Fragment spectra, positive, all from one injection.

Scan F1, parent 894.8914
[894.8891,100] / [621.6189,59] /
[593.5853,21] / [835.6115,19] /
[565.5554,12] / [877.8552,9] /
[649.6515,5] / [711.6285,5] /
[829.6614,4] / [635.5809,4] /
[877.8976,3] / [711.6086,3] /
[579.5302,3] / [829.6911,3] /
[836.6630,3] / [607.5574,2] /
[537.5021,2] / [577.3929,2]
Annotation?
Best ion formula, uncertain: C57H116NO5+. RT = 702 s.
Peak assignments: 565.5554 C37H73O3+; 593.5853 C39H77O3+; 621.6189 C41H81O3+; 649.6515 C43H85O3+; 877.8552 C57H113O5+ (loss of NH3); 894.8891 C57H116NO5+ precursor

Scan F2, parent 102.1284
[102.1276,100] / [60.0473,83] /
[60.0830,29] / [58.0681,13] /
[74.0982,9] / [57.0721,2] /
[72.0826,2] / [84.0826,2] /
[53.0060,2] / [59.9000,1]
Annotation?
Best ion formula, uncertain: C6H16N+. Some main peaks are unassigned, so the spectrum may be mixed. RT = 688 s

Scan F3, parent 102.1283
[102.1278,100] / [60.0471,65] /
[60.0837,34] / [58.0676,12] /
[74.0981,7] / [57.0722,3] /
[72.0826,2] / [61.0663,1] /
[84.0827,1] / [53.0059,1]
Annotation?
Best ion formula, uncertain: C6H16N+. RT = 713 s

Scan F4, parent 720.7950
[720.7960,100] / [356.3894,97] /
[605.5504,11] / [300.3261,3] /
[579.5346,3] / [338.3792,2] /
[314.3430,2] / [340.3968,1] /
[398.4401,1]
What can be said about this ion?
Tentative formulas, best first: C49H102NO+ (67% of fragment height). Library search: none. RT = 749 s

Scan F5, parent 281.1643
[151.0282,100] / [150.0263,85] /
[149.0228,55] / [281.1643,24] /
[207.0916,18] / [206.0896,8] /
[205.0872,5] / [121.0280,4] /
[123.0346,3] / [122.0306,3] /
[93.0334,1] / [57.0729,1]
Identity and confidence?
Best ion formula, uncertain: C16H23O4+. What was isolated is the M+2 isotope of that ion. RT = 688 s

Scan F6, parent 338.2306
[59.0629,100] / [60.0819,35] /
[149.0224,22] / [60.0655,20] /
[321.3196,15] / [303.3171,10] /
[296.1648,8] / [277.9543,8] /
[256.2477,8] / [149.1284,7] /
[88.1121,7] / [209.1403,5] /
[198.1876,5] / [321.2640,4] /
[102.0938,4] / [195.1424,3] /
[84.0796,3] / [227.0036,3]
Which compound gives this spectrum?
Low-mass fragments fit 149.1284 C6H17N2O2+, 88.1121 C5H14N+. No confident formula. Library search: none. RT = 689 s

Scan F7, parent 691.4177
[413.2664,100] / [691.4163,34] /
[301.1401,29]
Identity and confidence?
Best ion formula, uncertain: C40H60NaO8+. Confidence 0.90. RT = 687 s.
Peak assignments: 301.1401 C16H22NaO4+; 691.4163 C40H60NaO8+ precursor

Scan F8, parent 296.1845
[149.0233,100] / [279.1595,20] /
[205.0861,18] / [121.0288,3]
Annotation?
Likely Dibutyl phthalate, CCCCOC(=O)c1ccccc1C(=O)OCCCC or a close isomer (C16H22O4, [M+NH4]+). Class: Benzene and substituted derivatives. Confidence 0.90. RT = 716 s.
Chance of each structure for C16H22O4 [M+NH4]+: Dibutyl phthalate, CCCCOC(=O)c1ccccc1C(=O)OCCCC: 45%; Diisobutyl phthalate, CC(C)COC(=O)c1ccccc1C(=O)OCC(C)C: 3%; other: 52%
Peak assignments: 149.0233 C8H5O3+; 279.1595 C16H23O4+ (loss of NH3)

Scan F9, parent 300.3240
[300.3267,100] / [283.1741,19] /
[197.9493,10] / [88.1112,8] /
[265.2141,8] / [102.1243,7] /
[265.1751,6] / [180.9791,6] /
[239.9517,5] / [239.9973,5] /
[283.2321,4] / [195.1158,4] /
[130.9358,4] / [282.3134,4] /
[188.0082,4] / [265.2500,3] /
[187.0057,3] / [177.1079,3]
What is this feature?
Best ion formula, uncertain: C19H42NO+. This spectrum alone may not be enough to confirm it. RT = 688 s

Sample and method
Species: Mus musculus
This injection: material: dorsal root ganglia; treatment: control diet; strain: C57BL/6; time: 24 weeks of age
Study: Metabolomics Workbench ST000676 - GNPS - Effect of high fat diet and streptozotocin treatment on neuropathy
